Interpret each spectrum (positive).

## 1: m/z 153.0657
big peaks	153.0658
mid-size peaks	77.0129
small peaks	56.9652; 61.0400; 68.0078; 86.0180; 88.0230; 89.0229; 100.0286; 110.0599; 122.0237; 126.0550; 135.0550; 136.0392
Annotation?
Likely N1-Methyl-2-pyridone-5-carboxamide, Cn1cc(C(N)=O)ccc1=O (C7H8N2O2, [M+H]+). Confidence 0.86. tR 4.2 min.
Ranked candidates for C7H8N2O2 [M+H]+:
- 86% N1-Methyl-2-pyridone-5-carboxamide, Cn1cc(C(N)=O)ccc1=O
- 14% none of these
Annotated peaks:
- 153.0658: C7H9N2O2+ (precursor)
- 136.0392: C7H6NO2+ (loss of NH3)
- 135.0550: C7H7N2O+ (loss of H2O)
- 126.0550: C6H8NO2+ (loss of HCN)
- 122.0237: C6H4NO2+ (loss of CH5N)
- 110.0599: C6H8NO+ (loss of HNCO)
- 77.0129: C4HN2+ (loss of C3H8O2)

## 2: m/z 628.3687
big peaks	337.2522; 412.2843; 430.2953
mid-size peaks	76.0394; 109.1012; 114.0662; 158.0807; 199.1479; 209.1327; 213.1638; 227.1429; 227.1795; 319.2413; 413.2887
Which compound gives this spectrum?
Ion C32H54NO11+, likely [M+H]+ of C32H53NO11; structure open. Confidence 0.96. tR 4.2 min.
Ranked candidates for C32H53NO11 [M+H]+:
- 18% CC(CCC(=O)NCC(=O)O)C1CCC2C3C(O)CC4CC(OC5OC(CO)C(O)C(O)C5O)CCC4(C)C3CC(O)C12C (in silico)
- 82% none of these
Annotated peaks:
- 430.2953: C26H40NO4+ (loss of C6H14O7)
- 337.2522: C24H33O+
- 319.2413: C24H31+
- 227.1795: C17H23+
- 227.1429: C16H19O+
- 213.1638: C16H21+
- 209.1327: C16H17+
- 199.1479: C15H19+
- 158.0807: C7H12NO3+
- 109.1012: C8H13+
- 76.0394: C2H6NO2+

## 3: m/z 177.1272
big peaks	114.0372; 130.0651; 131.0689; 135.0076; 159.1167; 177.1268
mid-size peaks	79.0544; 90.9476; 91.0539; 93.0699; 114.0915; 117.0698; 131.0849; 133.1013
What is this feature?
Composition C12H17O+; not identified further. This scan alone may not settle the call. Much of the strong signal is not assigned to this ion. tR 4.2 min.

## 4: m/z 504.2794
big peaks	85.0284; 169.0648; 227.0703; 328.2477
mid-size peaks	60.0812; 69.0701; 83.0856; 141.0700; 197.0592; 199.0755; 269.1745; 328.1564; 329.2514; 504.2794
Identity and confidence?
Best ion formula, uncertain: C24H42NO10+. This scan alone may not settle the call. Confidence 0.77. tR 4.2 min.
Annotated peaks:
- 504.2794: C24H42NO10+ (precursor)
- 328.2477: C18H34NO4+ (loss of C6H8O6)
- 269.1745: C15H25O4+
- 227.0703: C14H11O3+
- 199.0755: C13H11O2+
- 197.0592: C13H9O2+
- 169.0648: C12H9O+
- 141.0700: C11H9+
- 85.0284: C4H5O2+
- 83.0856: C6H11+
- 69.0701: C5H9+
- 60.0812: C3H10N+

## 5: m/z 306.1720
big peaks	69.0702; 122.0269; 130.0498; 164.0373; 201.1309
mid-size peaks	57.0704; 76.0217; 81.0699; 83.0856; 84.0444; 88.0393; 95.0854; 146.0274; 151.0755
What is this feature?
By mass alone: 130.0498 C5H8NO3+, 95.0854 C7H11+, 88.0393 C3H6NO2+, 84.0444 C4H6NO+, 83.0856 C6H11+, 81.0699 C6H9+, 69.0702 C5H9+, 57.0704 C4H9+. Tentative formulas, best first: C14H28NO4S+ (score 0.48, explains 97%). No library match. tR 4.3 min.

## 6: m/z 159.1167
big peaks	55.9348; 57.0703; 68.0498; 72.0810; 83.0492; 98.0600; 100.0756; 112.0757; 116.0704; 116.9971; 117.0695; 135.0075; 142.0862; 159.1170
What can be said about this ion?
Losses from the precursor: C3H6 to 117.0695. By mass alone: 117.0695 C9H9+, 57.0703 C4H9+. Formula: undetermined. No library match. tR 4.2 min.

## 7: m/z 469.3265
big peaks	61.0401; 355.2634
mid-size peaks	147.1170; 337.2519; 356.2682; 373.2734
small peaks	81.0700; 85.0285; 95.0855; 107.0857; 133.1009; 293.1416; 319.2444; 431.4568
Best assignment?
Ion C25H45N2O6+, likely [M+NH4]+ of C25H41NO6; structure open. Confidence 0.81. tR 4.3 min.
Ranked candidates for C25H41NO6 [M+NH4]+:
- 22% CC(CCC(=O)O)C1CCC2C3C(O)CC4CC(OC(N)=O)CCC4(C)C3CC(O)C12C (in silico)
- 78% none of these
Annotated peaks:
- 373.2734: C24H37O3+ (loss of CH8N2O3)
- 355.2634: C24H35O2+ (loss of CH10N2O4)
- 337.2519: C24H33O+ (loss of CH12N2O5)
- 147.1170: C11H15+
- 133.1009: C10H13+
- 95.0855: C7H11+
- 85.0285: C4H5O2+

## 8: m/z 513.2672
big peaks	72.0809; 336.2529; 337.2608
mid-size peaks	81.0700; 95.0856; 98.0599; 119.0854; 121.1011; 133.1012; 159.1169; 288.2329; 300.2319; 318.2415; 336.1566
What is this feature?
Ion C26H41O10+, likely [M+H]+ of C26H40O10; structure open. This scan alone may not settle the call. Confidence 0.77. tR 4.1 min.
Annotated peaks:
- 336.1566: C18H24O6+•
- 159.1169: C12H15+
- 133.1012: C10H13+
- 121.1011: C9H13+
- 119.0854: C9H11+
- 95.0856: C7H11+
- 81.0700: C6H9+

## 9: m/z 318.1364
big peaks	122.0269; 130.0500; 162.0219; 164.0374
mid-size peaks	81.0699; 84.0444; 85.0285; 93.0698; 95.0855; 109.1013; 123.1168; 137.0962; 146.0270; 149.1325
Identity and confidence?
Best ion formula, uncertain: C14H24NO5S+. Confidence 0.53. tR 4.1 min.
Annotated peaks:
- 164.0374: C5H10NO3S+ (loss of C9H14O2)
- 162.0219: C5H8NO3S+ (loss of C9H16O2)
- 149.1325: C11H17+ (loss of C3H7NO5S)
- 146.0270: C5H8NO2S+ (loss of C9H16O3)
- 137.0962: C9H13O+ (loss of C5H11NO4S)
- 130.0500: C5H8NO3+ (loss of C9H16O2S)
- 123.1168: C9H15+ (loss of C5H9NO5S)
- 122.0269: C3H8NO2S+ (loss of C11H16O3)
- 109.1013: C8H13+
- 95.0855: C7H11+
- 93.0698: C7H9+
- 85.0285: C4H5O2+
- 84.0444: C4H6NO+
- 81.0699: C6H9+

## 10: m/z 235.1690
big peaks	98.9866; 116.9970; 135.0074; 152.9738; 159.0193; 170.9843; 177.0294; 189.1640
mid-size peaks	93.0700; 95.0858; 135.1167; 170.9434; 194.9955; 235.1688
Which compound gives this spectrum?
Losses from the precursor: CH2O2 to 189.1640. By mass alone: 135.1167 C10H15+, 95.0858 C7H11+, 93.0700 C7H9+. Formula: undetermined. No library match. tR 4.3 min.

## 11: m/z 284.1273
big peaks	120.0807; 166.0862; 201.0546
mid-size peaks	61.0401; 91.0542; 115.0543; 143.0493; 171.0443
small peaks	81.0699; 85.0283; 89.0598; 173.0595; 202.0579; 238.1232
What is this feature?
Likely O=C(Cc1ccccc1)NC(Cc1ccccc1)C(=O)O or a close isomer (C17H17NO3, [M+H]+). Confidence 0.77. tR 4.3 min.
Ranked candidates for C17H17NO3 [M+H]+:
- 45% O=C(Cc1ccccc1)NC(Cc1ccccc1)C(=O)O
- 55% none of these
Annotated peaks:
- 201.0546: C12H9O3+ (loss of C5H9N)
- 171.0443: C11H7O2+ (loss of C6H11NO)
- 166.0862: C9H12NO2+ (loss of C8H6O)
- 143.0493: C10H7O+ (loss of C7H11NO2)
- 120.0807: C8H10N+ (loss of C9H8O3)
- 115.0543: C9H7+ (loss of C8H11NO3)
- 91.0542: C7H7+ (loss of C10H11NO3)

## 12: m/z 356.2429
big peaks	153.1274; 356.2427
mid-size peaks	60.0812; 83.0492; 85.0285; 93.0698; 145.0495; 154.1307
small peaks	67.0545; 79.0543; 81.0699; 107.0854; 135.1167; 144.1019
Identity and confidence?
Ion C19H34NO5+, likely [M+H]+ of C19H33NO5; structure open. Confidence 0.82. tR 4.3 min.
Annotated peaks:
- 356.2427: C19H34NO5+ (precursor)
- 153.1274: C10H17O+
- 145.0495: C6H9O4+
- 93.0698: C7H9+
- 85.0285: C4H5O2+
- 83.0492: C5H7O+
- 79.0543: C6H7+
- 60.0812: C3H10N+

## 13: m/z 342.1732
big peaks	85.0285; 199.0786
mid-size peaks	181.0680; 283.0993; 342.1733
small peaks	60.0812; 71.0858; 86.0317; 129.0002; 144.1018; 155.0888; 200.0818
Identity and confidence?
Best ion formula, uncertain: C17H28NO4S+. This scan alone may not settle the call. Confidence 0.89. tR 4.3 min.
Annotated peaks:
- 342.1733: C17H28NO4S+ (precursor)
- 283.0993: C14H19O4S+ (loss of C3H9N)
- 199.0786: C10H15O2S+ (loss of C7H13NO2)
- 181.0680: C10H13OS+ (loss of C7H15NO3)
- 85.0285: C4H5O2+
- 60.0812: C3H10N+

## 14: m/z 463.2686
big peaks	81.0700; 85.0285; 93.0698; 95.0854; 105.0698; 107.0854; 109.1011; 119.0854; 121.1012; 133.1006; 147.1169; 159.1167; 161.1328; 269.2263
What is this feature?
Best ion formula, uncertain: C26H39O7+. Confidence 0.59. tR 4.3 min.
Annotated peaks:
- 269.2263: C20H29+ (loss of C6H10O7)
- 161.1328: C12H17+
- 159.1167: C12H15+
- 147.1169: C11H15+
- 133.1006: C10H13+
- 121.1012: C9H13+
- 119.0854: C9H11+
- 109.1011: C8H13+
- 107.0854: C8H11+
- 105.0698: C8H9+
- 95.0854: C7H11+
- 93.0698: C7H9+
- 85.0285: C4H5O2+
- 81.0700: C6H9+

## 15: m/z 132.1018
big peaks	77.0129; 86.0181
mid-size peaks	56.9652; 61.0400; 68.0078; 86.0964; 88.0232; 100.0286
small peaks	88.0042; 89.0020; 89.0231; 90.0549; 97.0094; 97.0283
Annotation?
Ion C6H14NO2+, likely [M+H]+ of C6H13NO2; structure open. Much of the strong signal is not assigned to this ion. tR 4.2 min.

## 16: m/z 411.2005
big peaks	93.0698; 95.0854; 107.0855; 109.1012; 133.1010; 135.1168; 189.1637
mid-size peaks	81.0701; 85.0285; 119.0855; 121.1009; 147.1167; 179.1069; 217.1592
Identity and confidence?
Best ion formula, uncertain: C21H31O8+. Confidence 0.81. tR 4.1 min.
Annotated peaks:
- 217.1592: C15H21O+ (loss of C6H10O7)
- 189.1637: C14H21+
- 179.1069: C11H15O2+
- 147.1167: C11H15+
- 135.1168: C10H15+
- 133.1010: C10H13+
- 121.1009: C9H13+
- 119.0855: C9H11+
- 109.1012: C8H13+
- 107.0855: C8H11+
- 95.0854: C7H11+
- 93.0698: C7H9+
- 85.0285: C4H5O2+
- 81.0701: C6H9+

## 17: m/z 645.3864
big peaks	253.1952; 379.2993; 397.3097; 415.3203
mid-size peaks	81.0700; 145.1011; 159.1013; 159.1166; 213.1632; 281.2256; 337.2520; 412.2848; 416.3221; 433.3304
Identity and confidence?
Best ion formula, uncertain: C33H57O12+. Confidence 0.59. tR 4.2 min.
Annotated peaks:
- 433.3304: C27H45O4+
- 415.3203: C27H43O3+
- 337.2520: C24H33O+
- 281.2256: C21H29+
- 253.1952: C19H25+
- 213.1632: C16H21+
- 159.1166: C12H15+
- 159.1013: C8H15O3+
- 145.1011: C11H13+
- 81.0700: C6H9+

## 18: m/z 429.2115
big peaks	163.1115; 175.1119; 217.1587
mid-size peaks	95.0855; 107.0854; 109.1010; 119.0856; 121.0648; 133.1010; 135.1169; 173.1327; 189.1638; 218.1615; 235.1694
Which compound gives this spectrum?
Ion C21H33O9+, likely [M+H]+ of C21H32O9; structure open. Confidence 0.84. tR 4.2 min.
Annotated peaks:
- 235.1694: C15H23O2+ (loss of C6H10O7)
- 217.1587: C15H21O+
- 189.1638: C14H21+
- 175.1119: C12H15O+
- 173.1327: C13H17+
- 163.1115: C11H15O+
- 135.1169: C10H15+
- 133.1010: C10H13+
- 121.0648: C8H9O+
- 119.0856: C9H11+
- 109.1010: C8H13+
- 107.0854: C8H11+
- 95.0855: C7H11+

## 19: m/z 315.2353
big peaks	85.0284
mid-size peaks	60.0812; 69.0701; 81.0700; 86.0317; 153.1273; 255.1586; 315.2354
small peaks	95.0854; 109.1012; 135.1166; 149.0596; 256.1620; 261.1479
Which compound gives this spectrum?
By mass alone: 153.1273 C10H17O+, 85.0284 C4H5O2+, 81.0700 C6H9+, 69.0701 C5H9+, 60.0812 C3H10N+. Commonly read as 85.0284 (the acylcarnitine marker), though other structures fit. Formula: undetermined. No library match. tR 4.1 min.

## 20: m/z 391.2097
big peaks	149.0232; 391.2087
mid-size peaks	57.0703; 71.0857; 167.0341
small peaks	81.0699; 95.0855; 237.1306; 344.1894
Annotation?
Ion C20H32NaO6+, likely [M+Na]+ of C20H32O6; structure open. This scan alone may not settle the call. Confidence 0.87. tR 4.1 min.
Annotated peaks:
- 391.2087: C20H32NaO6+ (precursor)
- 167.0341: C8H7O4+
- 149.0232: C8H5O3+
- 71.0857: C5H11+
- 57.0703: C4H9+

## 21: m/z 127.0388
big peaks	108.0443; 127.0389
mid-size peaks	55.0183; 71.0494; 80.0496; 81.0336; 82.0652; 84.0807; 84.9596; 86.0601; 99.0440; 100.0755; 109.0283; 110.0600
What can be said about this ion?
Losses from the precursor: H2O to 109.0283, CO to 99.0440, CH2O2 to 81.0336. By mass alone: 109.0283 C6H5O2+, 99.0440 C5H7O2+, 81.0336 C5H5O+, 71.0494 C4H7O+, 55.0183 C3H3O+. Formula: undetermined. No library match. tR 4.1 min.

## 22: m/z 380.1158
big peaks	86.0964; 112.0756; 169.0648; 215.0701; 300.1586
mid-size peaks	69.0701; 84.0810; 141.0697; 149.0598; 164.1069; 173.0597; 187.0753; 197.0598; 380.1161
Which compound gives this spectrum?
Ion C18H22NO6S+, likely [M+H]+ of C18H21NO6S; structure open. Confidence 0.72. tR 4.3 min.
Ranked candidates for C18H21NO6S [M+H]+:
- 5% O=C(C=CC=CC=Cc1ccc(OS(=O)(=O)O)c(O)c1)N1CCCCC1 (in silico)
- 5% O=C(C=CC=CC=Cc1ccc(O)c(OS(=O)(=O)O)c1)N1CCCCC1 (in silico)
- 90% none of these
Annotated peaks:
- 380.1161: C18H22NO6S+ (precursor)
- 300.1586: C18H22NO3+ (loss of SO3)
- 215.0701: C13H11O3+ (loss of C5H11NO3S)
- 197.0598: C13H9O2+ (loss of C5H13NO4S)
- 187.0753: C12H11O2+ (loss of C6H11NO4S)
- 173.0597: C11H9O2+
- 169.0648: C12H9O+
- 164.1069: C10H14NO+
- 149.0598: C9H9O2+
- 141.0697: C11H9+
- 112.0756: C6H10NO+
- 86.0964: C5H12N+
- 84.0810: C5H10N+
- 69.0701: C5H9+

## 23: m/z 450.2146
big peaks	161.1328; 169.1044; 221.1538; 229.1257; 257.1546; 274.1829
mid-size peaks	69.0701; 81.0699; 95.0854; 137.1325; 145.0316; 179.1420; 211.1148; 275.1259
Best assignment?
Losses from the precursor: C6H8O6 to 274.1829. By mass alone: 161.1328 C12H17+, 137.1325 C10H17+, 95.0854 C7H11+, 81.0699 C6H9+, 69.0701 C5H9+. Formula: undetermined. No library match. tR 4.2 min.

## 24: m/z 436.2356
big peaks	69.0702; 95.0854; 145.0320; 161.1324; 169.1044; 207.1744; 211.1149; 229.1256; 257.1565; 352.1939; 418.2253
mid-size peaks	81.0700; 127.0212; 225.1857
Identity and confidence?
Losses from the precursor: H2O to 418.2253. Tentative formulas, best first: C20H38NO7S+ (score 0.59, explains 100%). The first would be C20H37NO7S as [M+H]+. If C20H38NO7S+: fragment formulas: 418.2253 C20H36NO6S+, 352.1939 C19H30NO3S+, 257.1565 C14H25O2S+, 229.1256 C12H21O2S+, 225.1857 C14H25O2+, 211.1149 C12H19OS+, 207.1744 C14H23O+, 169.1044 C10H17S+, 161.1324 C12H17+, 145.0320 C6H9O2S+, 127.0212 C6H7OS+, 95.0854 C7H11+, 81.0700 C6H9+, 69.0702 C5H9+. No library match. tR 4.3 min.

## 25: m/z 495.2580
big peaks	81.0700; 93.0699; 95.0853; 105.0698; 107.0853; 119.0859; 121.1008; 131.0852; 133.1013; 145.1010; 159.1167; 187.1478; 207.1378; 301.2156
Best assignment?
Ion C26H39O9+, likely [M+H]+ of C26H38O9; structure open. Confidence 0.80. tR 4.2 min.
Annotated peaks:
- 301.2156: C20H29O2+ (loss of C6H10O7)
- 207.1378: C13H19O2+
- 187.1478: C14H19+
- 159.1167: C12H15+
- 145.1010: C11H13+
- 133.1013: C10H13+
- 131.0852: C10H11+
- 121.1008: C9H13+
- 119.0859: C9H11+
- 107.0853: C8H11+
- 105.0698: C8H9+
- 95.0853: C7H11+
- 93.0699: C7H9+
- 81.0700: C6H9+

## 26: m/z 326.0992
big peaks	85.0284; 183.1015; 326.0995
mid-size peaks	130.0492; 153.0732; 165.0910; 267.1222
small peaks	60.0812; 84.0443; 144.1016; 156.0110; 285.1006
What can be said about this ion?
Tentative formulas, best first: C11H21NO8P+ (score 0.65, explains 69%); C16H17NNaO5+ (score 0.29, explains 75%). The first would be C11H20NO8P as [M+H]+. If C11H21NO8P+: main product ions: 183.1015 C10H15O3+, 165.0910 C10H13O2+, 144.1016 C7H14NO2+, 130.0492 C5H8NO3+, 85.0284 C4H5O2+. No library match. tR 4.1 min.

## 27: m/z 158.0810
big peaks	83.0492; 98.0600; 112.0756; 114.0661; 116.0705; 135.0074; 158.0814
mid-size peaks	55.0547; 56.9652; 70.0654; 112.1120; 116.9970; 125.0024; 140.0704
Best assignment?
Ion C7H12NO3+, likely [M+H]+ of C7H11NO3; structure open. tR 4.1 min.

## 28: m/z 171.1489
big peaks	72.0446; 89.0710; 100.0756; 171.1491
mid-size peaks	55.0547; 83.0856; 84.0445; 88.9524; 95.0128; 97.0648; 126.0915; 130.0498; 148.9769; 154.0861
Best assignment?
Ion C9H19N2O+, likely [M+H]+ of C9H18N2O; structure open. Confidence 0.83. tR 4.2 min.
Annotated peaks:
- 171.1491: C9H19N2O+ (precursor)
- 126.0915: C7H12NO+ (loss of C2H7N)
- 100.0756: C5H10NO+ (loss of C4H9N)
- 97.0648: C6H9O+ (loss of C3H10N2)
- 89.0710: C3H9N2O+ (loss of C6H10)
- 84.0445: C4H6NO+ (loss of C5H13N)
- 83.0856: C6H11+ (loss of C3H8N2O)
- 72.0446: C3H6NO+ (loss of C6H13N)
- 55.0547: C4H7+ (loss of C5H12N2O)

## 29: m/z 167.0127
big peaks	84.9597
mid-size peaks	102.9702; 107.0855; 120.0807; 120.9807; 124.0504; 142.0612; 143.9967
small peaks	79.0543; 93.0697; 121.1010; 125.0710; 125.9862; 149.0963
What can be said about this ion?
Reads as inorganic or metal-containing ion. This scan alone may not settle the call. Confidence 0.78. tR 4.2 min.

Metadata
Species: Homo sapiens
Mass spectrometer: Q Exactive
Method: C18 RP-UHPLC, positive mode, Q Exactive
Material: urine
Title: IIN - Seed Urine Data
Repository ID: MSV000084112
